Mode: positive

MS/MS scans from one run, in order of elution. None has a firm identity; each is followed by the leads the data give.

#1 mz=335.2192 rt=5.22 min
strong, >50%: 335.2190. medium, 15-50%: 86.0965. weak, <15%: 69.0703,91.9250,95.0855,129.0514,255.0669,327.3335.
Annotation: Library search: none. No formula scored well. Fragments with one fitting formula: 95.0855 C7H11+, 86.0965 C5H12N+, 69.0703 C5H9+. Often a marker: 86.0965 (leucine or isoleucine immonium); isomers are possible.

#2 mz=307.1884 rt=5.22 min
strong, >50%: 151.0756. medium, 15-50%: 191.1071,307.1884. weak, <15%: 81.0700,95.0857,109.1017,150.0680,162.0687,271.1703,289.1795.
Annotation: Assigned ions: 271.1703 C18H23O2+, 191.1071 C12H15O2+, 151.0756 C9H11O2+, 95.0857 C7H11+. [M+H]+ of C18H26O4; best candidate, uncertain: 5'-Carboxy-gamma-chromanol, Cc1c(O)cc2c(c1C)OC(C)(CCCC(C)C(=O)O)CC2.
Ranked candidates for C18H26O4 [M+H]+: 5'-Carboxy-gamma-chromanol, Cc1c(O)cc2c(c1C)OC(C)(CCCC(C)C(=O)O)CC2 0.68 | something else 0.32

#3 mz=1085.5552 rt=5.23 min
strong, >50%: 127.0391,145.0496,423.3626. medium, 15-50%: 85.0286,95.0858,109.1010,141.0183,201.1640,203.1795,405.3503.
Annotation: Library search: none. No formula scored well. Fragments with one fitting formula: 127.0391 C6H7O3+, 109.1010 C8H13+, 95.0858 C7H11+, 85.0286 C4H5O2+.
